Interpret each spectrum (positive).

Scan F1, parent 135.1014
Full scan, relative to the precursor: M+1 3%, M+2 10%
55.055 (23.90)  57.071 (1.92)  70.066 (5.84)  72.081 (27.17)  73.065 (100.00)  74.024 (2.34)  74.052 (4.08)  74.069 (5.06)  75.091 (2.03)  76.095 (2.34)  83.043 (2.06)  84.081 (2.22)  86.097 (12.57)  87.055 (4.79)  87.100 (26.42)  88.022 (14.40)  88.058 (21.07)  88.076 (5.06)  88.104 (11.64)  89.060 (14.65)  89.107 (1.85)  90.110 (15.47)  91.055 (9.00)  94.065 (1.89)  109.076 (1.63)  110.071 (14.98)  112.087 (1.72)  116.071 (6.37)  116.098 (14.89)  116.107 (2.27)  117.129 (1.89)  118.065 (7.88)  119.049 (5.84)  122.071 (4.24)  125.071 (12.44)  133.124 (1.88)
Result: Losses from the precursor: C2H6O to 89.060. By mass alone: 89.060 C4H9O2+, 88.076 C4H10NO+, 86.097 C5H12N+, 73.065 C4H9O+, 72.081 C4H10N+, 70.066 C4H8N+. No formula scored well. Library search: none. Elutes at 16.0 min. Energy setting: 30.

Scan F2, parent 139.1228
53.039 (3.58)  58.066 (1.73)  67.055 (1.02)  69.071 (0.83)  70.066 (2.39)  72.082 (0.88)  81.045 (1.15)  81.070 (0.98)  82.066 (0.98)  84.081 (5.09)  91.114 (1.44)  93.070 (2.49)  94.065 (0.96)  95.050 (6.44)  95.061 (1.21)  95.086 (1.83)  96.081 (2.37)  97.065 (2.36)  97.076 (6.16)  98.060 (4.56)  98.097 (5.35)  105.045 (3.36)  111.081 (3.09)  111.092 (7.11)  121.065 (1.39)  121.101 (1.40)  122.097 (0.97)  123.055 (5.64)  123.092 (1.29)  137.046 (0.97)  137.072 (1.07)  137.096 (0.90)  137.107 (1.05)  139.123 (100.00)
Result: Best ion formula, uncertain: C8H15N2+. Estimated probability 0.83. The spectrum may be mixed. Elutes at 16.0 min. Energy setting: 30.
Peaks:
139.123 C8H15N2+ (precursor)
123.092 C7H11N2+ (CH4 lost)
122.097 C8H12N+ (NH3 lost)
111.092 C6H11N2+ (C2H4 lost)
98.097 C6H12N+ (C2H3N lost)
97.076 C5H9N2+ (C3H6 lost)
96.081 C6H10N+ (C2H5N lost)
95.086 C7H11+ (CH4N2 lost)
95.061 C5H7N2+ (C3H8 lost)
94.065 C6H8N+ (C2H7N lost)
93.070 C7H9+ (CH6N2 lost)
84.081 C5H10N+ (C3H5N lost)
82.066 C5H8N+ (C3H7N lost)
81.070 C6H9+ (C2H6N2 lost)
81.045 C4H5N2+ (C4H10 lost)
72.082 C4H10N+ (C4H5N lost)
70.066 C4H8N+ (C4H7N lost)
69.071 C5H9+ (C3H6N2 lost)
67.055 C5H7+ (C3H8N2 lost)
58.066 C3H8N+ (C5H7N lost)
53.039 C4H5+ (C4H10N2 lost)

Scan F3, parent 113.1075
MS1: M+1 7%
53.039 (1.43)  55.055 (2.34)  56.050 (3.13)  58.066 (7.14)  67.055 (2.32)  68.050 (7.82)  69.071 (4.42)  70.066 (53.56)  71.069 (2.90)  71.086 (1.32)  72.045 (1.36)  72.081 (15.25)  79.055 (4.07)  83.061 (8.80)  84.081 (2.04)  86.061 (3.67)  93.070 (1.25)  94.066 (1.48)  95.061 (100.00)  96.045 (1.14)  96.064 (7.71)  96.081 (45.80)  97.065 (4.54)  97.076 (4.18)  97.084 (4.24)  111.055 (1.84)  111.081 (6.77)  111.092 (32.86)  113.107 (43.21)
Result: Likely formula C6H12N2 ([M+H]+, ion C6H13N2+). Elutes at 16.0 min. Energy setting: 30.

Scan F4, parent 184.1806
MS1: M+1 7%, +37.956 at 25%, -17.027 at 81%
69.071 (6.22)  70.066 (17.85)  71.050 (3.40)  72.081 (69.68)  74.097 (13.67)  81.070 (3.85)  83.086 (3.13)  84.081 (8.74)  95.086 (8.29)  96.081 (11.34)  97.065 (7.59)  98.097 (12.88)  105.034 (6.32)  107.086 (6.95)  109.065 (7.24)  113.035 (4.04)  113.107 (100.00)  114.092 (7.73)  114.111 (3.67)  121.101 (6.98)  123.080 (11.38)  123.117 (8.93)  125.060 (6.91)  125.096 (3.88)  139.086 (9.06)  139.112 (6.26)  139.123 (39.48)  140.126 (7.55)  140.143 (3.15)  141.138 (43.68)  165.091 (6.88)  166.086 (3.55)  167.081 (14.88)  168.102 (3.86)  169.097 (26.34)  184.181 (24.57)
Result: Likely formula C10H21N3 ([M+H]+, ion C10H22N3+). Estimated probability 0.74. Elutes at 16.1 min. Energy setting: 30.
Peaks:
184.181 C10H22N3+ (precursor)
141.138 C8H17N2+ (C2H5N lost)
139.123 C8H15N2+ (C2H7N lost)
123.117 C9H15+ (CH7N3 lost)
113.107 C6H13N2+ (C4H9N lost)
98.097 C6H12N+ (C4H10N2 lost)
96.081 C6H10N+ (C4H12N2 lost)
95.086 C7H11+ (C3H11N3 lost)
84.081 C5H10N+ (C5H12N2 lost)
74.097 C4H12N+ (C6H10N2 lost)
72.081 C4H10N+ (C6H12N2 lost)
70.066 C4H8N+ (C6H14N2 lost)
69.071 C5H9+ (C5H13N3 lost)

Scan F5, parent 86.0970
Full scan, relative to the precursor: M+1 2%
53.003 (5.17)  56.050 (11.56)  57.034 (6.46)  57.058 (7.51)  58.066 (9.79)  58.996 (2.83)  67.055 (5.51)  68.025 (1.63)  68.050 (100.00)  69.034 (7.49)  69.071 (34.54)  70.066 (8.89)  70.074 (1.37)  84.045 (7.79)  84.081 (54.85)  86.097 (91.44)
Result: Likely formula C5H11N ([M+H]+, ion C5H12N+). Elutes at 16.1 min. Energy setting: 30.

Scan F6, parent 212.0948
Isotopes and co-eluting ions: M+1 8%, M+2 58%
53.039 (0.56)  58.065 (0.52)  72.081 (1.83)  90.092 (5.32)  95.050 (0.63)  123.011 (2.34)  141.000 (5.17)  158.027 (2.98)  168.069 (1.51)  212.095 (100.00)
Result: Best ion formula, uncertain: C7H18NO4S+. Likely class: Organic sulfonic acids and derivatives. Estimated probability 0.78. Elutes at 16.1 min. Energy setting: 30.
Peaks:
212.095 C7H18NO4S+ (precursor)
168.069 C5H14NO3S+ (C2H4O lost)
123.011 C3H7O3S+ (C4H11NO lost)
95.050 C6H7O+ (CH11NO3S lost)
90.092 C4H12NO+ (C3H6O3S lost)
72.081 C4H10N+ (C3H8O4S lost)
58.065 C3H8N+ (C4H10O4S lost)
53.039 C4H5+ (C3H13NO4S lost)
Ranked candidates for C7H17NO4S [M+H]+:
40% C[N+](C)(CCO)CCCS(=O)(=O)[O-]
3% CCN(CCO)CCCS(=O)(=O)O (in silico)
57% other

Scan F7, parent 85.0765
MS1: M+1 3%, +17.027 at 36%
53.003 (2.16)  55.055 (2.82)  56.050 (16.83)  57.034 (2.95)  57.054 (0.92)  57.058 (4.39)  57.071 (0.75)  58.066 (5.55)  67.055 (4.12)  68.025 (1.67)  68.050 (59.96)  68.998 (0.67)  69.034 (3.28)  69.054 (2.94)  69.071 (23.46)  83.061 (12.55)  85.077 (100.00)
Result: Best ion formula, uncertain: C4H9N2+. Estimated probability 0.73. Elutes at 16.2 min. Energy setting: 30.
Peaks:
85.077 C4H9N2+ (precursor)
68.050 C4H6N+ (NH3 lost)
58.066 C3H8N+ (HCN lost)
56.050 C3H6N+ (CH3N lost)

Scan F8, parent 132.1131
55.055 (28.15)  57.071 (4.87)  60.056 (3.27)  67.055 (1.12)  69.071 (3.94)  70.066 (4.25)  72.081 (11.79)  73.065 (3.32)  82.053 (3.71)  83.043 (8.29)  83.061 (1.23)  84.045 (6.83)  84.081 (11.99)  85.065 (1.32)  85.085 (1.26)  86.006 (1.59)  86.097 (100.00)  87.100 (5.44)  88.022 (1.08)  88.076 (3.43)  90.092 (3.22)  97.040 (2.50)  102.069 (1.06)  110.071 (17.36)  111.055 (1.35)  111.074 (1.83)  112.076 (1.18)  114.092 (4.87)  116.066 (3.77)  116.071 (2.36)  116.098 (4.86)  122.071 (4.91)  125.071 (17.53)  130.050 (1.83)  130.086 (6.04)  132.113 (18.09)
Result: Likely formula C5H13N3O ([M+H]+, ion C5H14N3O+). The spectrum may be mixed. Elutes at 16.2 min. Energy setting: 30.

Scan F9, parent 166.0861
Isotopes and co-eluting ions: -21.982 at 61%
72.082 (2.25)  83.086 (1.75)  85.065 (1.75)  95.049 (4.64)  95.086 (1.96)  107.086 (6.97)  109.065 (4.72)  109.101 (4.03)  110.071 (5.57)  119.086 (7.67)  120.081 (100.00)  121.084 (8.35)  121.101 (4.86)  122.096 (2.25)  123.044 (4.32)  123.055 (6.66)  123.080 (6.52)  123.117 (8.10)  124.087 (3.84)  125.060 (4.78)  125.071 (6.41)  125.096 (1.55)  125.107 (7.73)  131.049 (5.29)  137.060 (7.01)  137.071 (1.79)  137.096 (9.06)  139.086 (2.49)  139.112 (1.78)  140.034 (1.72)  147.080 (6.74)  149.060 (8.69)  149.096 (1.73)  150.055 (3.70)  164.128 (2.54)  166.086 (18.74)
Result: Likely Phenylalanine, NC(Cc1ccccc1)C(=O)O (C9H11NO2, [M+H]+). Likely class: Carboxylic acids and derivatives. Estimated probability 0.88. Elutes at 16.2 min. Energy setting: 30.
Peaks:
166.086 C9H12NO2+ (precursor)
149.060 C9H9O2+ (NH3 lost)
137.060 C8H9O2+ (CH3N lost)
131.049 C9H7O+ (H2O + NH3 lost)
125.060 C7H9O2+ (C2H3N lost)
123.080 C8H11O+ (HNCO lost)
123.044 C7H7O2+ (C2H5N lost)
120.081 C8H10N+ phenylalanine immonium
109.065 C7H9O+ (C2H3NO lost)
107.086 C8H11+ (CHNO2 lost)
95.049 C6H7O+ (C3H5NO lost)
Ranked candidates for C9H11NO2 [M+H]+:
88% Phenylalanine, NC(Cc1ccccc1)C(=O)O
12% other

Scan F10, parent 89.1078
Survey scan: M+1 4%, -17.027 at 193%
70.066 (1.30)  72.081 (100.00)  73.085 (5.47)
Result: Likely formula C4H12N2 ([M+H]+, ion C4H13N2+). Likely class: Organonitrogen compounds. Estimated probability 0.81. Elutes at 16.3 min. Energy setting: 30.
Peaks:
72.081 C4H10N+ (NH3 lost)
Ranked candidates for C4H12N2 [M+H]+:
16% Putrescine, NCCCCN
5% 1,1-Dimethylethylenediamine, CN(C)CCN
3% N-Ethylethylenediamine, CCNCCN
76% other

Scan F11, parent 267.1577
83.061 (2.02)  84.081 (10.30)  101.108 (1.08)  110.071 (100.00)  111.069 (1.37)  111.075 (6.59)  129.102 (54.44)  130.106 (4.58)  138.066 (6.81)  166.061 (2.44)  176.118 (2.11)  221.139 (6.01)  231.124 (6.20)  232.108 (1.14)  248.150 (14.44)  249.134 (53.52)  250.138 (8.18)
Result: By mass alone: 138.066 C6H8N3O+, 84.081 C5H10N+. No formula scored well. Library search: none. The spectrum may be mixed. Elutes at 16.3 min. Energy setting: 30.

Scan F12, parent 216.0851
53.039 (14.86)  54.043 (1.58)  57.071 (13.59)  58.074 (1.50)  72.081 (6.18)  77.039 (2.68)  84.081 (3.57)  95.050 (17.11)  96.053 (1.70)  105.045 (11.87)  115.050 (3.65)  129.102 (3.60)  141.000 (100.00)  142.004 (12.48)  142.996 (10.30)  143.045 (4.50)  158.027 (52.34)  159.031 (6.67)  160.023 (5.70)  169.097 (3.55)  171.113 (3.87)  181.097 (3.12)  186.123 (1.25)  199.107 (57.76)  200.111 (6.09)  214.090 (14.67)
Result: By mass alone: 105.045 C6H5N2+, 95.050 C6H7O+, 72.081 C4H10N+, 57.071 C4H9+, 53.039 C4H5+. No formula scored well. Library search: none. The spectrum may be mixed. Elutes at 16.3 min. Energy setting: 30.

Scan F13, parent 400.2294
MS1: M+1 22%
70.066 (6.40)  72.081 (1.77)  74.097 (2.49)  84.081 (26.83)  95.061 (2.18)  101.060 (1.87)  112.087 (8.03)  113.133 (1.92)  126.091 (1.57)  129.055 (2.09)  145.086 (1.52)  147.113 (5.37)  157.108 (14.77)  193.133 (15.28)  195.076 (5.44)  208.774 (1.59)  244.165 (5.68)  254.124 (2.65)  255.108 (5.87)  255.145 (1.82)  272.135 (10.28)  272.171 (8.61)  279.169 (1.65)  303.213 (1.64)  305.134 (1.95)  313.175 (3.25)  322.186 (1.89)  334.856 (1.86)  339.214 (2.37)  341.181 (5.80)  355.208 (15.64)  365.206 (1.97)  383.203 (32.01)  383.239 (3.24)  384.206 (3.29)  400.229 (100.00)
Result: Best ion formula, uncertain: C16H30N7O5+. The call may need more than this one scan. Estimated probability 0.58. Elutes at 16.3 min. Energy setting: 30.
Peaks:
400.229 C16H30N7O5+ (precursor)
383.203 C16H27N6O5+ (NH3 lost)
355.208 C15H27N6O4+ (CH3NO lost)
339.214 C15H27N6O3+ (CH3NO2 lost)
303.213 C12H27N6O3+ (C4H3NO2 lost)
272.171 C11H22N5O3+ (C5H8N2O2 lost)
272.135 C10H18N5O4+ (C6H12N2O lost)
255.145 C11H19N4O3+ (C5H11N3O2 lost)
254.124 C10H16N5O3+ (C6H14N2O2 lost)
244.165 C11H22N3O3+ (C5H8N4O2 lost)
195.076 C9H11N2O3+
193.133 C11H17N2O+
157.108 C6H13N4O+
147.113 C6H15N2O2+
145.086 C7H13O3+
129.055 C6H9O3+
126.091 C7H12NO+
113.133 C8H17+
112.087 C5H10N3+
101.060 C5H9O2+
95.061 C5H7N2+
84.081 C5H10N+
74.097 C4H12N+
72.081 C4H10N+
70.066 C4H8N+

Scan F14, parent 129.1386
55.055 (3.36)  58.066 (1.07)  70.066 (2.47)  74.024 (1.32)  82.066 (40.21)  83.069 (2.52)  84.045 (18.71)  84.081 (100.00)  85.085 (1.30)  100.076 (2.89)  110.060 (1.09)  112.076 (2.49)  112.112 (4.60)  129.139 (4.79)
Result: Likely formula C7H16N2 ([M+H]+, ion C7H17N2+). Estimated probability 0.86. The spectrum may be mixed. Elutes at 16.3 min. Energy setting: 30.
Peaks:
129.139 C7H17N2+ (precursor)
112.112 C7H14N+ (NH3 lost)
84.081 C5H10N+ (C2H7N lost)

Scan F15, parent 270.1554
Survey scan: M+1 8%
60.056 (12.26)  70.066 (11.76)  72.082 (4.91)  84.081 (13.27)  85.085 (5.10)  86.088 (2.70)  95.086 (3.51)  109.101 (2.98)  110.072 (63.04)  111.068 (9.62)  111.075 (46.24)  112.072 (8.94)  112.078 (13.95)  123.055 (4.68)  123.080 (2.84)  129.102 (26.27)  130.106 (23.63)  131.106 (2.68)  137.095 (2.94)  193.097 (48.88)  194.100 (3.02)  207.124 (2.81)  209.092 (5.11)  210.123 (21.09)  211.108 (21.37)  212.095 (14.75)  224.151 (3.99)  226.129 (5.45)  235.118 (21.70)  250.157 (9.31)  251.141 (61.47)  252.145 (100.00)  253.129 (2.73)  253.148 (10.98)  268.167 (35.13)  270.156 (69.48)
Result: Losses from the precursor: H2O to 252.145, H2O + NH3 to 235.118. By mass alone: 70.066 C4H8N+. No formula scored well. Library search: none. Elutes at 16.3 min. Energy setting: 30.

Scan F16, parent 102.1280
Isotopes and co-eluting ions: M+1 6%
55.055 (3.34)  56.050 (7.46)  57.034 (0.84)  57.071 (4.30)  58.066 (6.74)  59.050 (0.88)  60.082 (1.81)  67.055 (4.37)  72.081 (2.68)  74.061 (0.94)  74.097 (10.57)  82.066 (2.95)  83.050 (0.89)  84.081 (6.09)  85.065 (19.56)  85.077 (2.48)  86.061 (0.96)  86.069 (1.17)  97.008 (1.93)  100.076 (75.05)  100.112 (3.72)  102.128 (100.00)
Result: Best ion formula, uncertain: C6H16N+. Elutes at 16.3 min. Energy setting: 30.

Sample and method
Source: Mus musculus gut microbiota
Mass spectrometer: Thermo Q Exactive Orbitrap
Method: HILIC positive mode
Time: 24 h
Treatment: 13C-cellulose
Dose: 4 g/L
Material: culture medium of fecal microbiota
Sample: matrix: Media
Data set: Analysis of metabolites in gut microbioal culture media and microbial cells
